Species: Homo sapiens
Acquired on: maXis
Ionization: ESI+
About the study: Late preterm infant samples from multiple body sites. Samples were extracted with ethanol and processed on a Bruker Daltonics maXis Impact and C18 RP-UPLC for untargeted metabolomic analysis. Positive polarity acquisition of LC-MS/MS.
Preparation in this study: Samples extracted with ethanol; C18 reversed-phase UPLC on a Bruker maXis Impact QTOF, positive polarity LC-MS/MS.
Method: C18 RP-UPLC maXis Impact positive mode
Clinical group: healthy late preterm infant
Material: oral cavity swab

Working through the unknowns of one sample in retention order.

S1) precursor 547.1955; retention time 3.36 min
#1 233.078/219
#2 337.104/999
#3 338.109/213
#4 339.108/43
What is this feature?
Ranked ion formulas (unconfirmed): C24H36O12P+ (score 0.11, explains 100%).

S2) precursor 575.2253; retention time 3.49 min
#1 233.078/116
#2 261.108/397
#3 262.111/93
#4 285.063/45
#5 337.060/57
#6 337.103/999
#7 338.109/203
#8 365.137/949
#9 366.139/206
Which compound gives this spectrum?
Ion C31H36NaO9+, likely [M+Na]+ of C31H36O9; structure open. Estimated probability 0.80.
Fragment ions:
337.103 C18H18NaO5+
285.063 C12H13O8+
261.108 C13H18NaO4+
233.078 C11H14NaO4+

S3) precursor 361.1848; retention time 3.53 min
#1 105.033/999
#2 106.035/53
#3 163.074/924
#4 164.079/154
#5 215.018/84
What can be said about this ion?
Composition C20H26NO5+; not identified further. The selected precursor is its M+1 isotope peak. Estimated probability 0.92.

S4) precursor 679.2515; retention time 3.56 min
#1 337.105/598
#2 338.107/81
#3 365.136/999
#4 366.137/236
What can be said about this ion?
Best ion formula, uncertain: C38H40NaO10+. Another ion of the same compound would help confirm this. Estimated probability 0.88.

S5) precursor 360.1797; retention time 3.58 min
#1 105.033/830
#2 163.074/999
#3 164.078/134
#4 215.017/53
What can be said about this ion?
[M+NH4]+ of C20H22O5; best candidate, uncertain: Di(propylene glycol) dibenzoate, CC(COCC(C)OC(=O)c1ccccc1)OC(=O)c1ccccc1. Likely class: Benzene and substituted derivatives. Estimated probability 0.63.
Possible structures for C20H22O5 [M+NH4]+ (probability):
Di(propylene glycol) dibenzoate, CC(COCC(C)OC(=O)c1ccccc1)OC(=O)c1ccccc1, p=0.63
2-(2-benzoyloxypropoxy)propyl benzoate, CC(COC(=O)c1ccccc1)OCC(C)OC(=O)c1ccccc1, p=0.14
2-(1-benzoyloxypropan-2-yloxy)propyl benzoate, CC(COC(=O)c1ccccc1)OC(C)COC(=O)c1ccccc1, p=0.06
3-(3-benzoyloxypropoxy)propyl benzoate, O=C(OCCCOCCCOC(=O)c1ccccc1)c1ccccc1, p=0.04
other, p=0.13
Fragment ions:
163.074 C10H11O2+
105.033 C7H5O+

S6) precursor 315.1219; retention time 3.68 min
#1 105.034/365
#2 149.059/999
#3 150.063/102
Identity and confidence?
Likely Diethylene glycol dibenzoate, O=C(OCCOCCOC(=O)c1ccccc1)c1ccccc1 (C18H18O5, [M+H]+). This scan alone may not settle the call. Estimated probability 0.71.
Possible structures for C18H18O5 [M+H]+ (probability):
Diethylene glycol dibenzoate, O=C(OCCOCCOC(=O)c1ccccc1)c1ccccc1, p=0.71
other, p=0.29
Fragment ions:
149.059 C9H9O2+ (piece *CCOC(=O)c1ccccc1)
105.034 C7H5O+ benzoyl

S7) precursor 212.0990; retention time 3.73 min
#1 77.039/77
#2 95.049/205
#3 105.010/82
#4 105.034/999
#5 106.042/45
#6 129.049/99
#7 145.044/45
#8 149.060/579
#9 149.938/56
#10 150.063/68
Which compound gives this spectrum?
Best ion formula, uncertain: C11H15O4+. The selected precursor is its M+1 isotope peak. Estimated probability 0.67.

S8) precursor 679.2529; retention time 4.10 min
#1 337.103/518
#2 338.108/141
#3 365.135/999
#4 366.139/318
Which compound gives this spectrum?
Ranked ion formulas (unconfirmed): C40H39O10+ (score 0.16, explains 100%).

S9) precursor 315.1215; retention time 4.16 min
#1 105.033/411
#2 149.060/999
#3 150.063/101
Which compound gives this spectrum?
Likely Diethylene glycol dibenzoate, O=C(OCCOCCOC(=O)c1ccccc1)c1ccccc1 (C18H18O5, [M+H]+). This scan alone may not settle the call. Estimated probability 0.74.
Possible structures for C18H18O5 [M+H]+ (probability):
Diethylene glycol dibenzoate, O=C(OCCOCCOC(=O)c1ccccc1)c1ccccc1, p=0.74
other, p=0.26
Fragment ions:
149.060 C9H9O2+ (piece *CCOC(=O)c1ccccc1)
105.033 C7H5O+ benzoyl

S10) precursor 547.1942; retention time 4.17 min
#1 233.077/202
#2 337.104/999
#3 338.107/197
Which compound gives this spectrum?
Ranked ion formulas (unconfirmed): C26H31N2O11+ (score 0.09, explains 100%).

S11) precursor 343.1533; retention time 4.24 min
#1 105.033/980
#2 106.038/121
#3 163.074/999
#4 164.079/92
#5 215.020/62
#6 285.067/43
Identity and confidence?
[M+H]+ of C20H22O5; best candidate, uncertain: Di(propylene glycol) dibenzoate, CC(COCC(C)OC(=O)c1ccccc1)OC(=O)c1ccccc1. Estimated probability 0.61.
Possible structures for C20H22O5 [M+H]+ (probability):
Di(propylene glycol) dibenzoate, CC(COCC(C)OC(=O)c1ccccc1)OC(=O)c1ccccc1, p=0.61
2-(2-benzoyloxypropoxy)propyl benzoate, CC(COC(=O)c1ccccc1)OCC(C)OC(=O)c1ccccc1, p=0.11
3-(3-benzoyloxypropoxy)propyl benzoate, O=C(OCCCOCCCOC(=O)c1ccccc1)c1ccccc1, p=0.10
2-(1-benzoyloxypropan-2-yloxy)propyl benzoate, CC(COC(=O)c1ccccc1)OC(C)COC(=O)c1ccccc1, p=0.09
other, p=0.09
Fragment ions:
163.074 C10H11O2+
105.033 C7H5O+

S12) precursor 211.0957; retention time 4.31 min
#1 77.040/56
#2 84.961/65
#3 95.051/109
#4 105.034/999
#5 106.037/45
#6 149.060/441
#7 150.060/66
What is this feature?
Likely 2-(2-Hydroxyethoxy)ethyl benzoate, O=C(OCCOCCO)c1ccccc1 (C11H14O4, [M+H]+). Estimated probability 0.75.
Possible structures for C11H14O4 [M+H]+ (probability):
2-(2-Hydroxyethoxy)ethyl benzoate, O=C(OCCOCCO)c1ccccc1, p=0.75
other, p=0.25
Fragment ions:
149.060 C9H9O2+ (piece *CCOC(=O)c1ccccc1)
105.034 C7H5O+ benzoyl
95.051 C6H7O+
77.040 C6H5+ phenyl

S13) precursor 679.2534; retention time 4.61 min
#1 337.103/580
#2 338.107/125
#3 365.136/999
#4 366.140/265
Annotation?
Ranked ion formulas (unconfirmed): C33H43O15+ (score 0.09, explains 100%).

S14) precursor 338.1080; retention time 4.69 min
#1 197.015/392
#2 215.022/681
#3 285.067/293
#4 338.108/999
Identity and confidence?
Best ion formula, uncertain: C18H18NaO5+. The selected precursor is its M+1 isotope peak.

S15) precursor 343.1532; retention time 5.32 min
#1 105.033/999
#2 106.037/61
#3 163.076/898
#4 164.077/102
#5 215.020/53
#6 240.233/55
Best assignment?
[M+H]+ of C20H22O5; best candidate, uncertain: Di(propylene glycol) dibenzoate, CC(COCC(C)OC(=O)c1ccccc1)OC(=O)c1ccccc1. Likely class: Benzene and substituted derivatives. Estimated probability 0.60.
Possible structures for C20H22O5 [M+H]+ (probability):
Di(propylene glycol) dibenzoate, CC(COCC(C)OC(=O)c1ccccc1)OC(=O)c1ccccc1, p=0.60
2-(2-benzoyloxypropoxy)propyl benzoate, CC(COC(=O)c1ccccc1)OCC(C)OC(=O)c1ccccc1, p=0.11
3-(3-benzoyloxypropoxy)propyl benzoate, O=C(OCCCOCCCOC(=O)c1ccccc1)c1ccccc1, p=0.10
2-(1-benzoyloxypropan-2-yloxy)propyl benzoate, CC(COC(=O)c1ccccc1)OC(C)COC(=O)c1ccccc1, p=0.09
other, p=0.10
Fragment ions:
163.076 C10H11O2+
105.033 C7H5O+
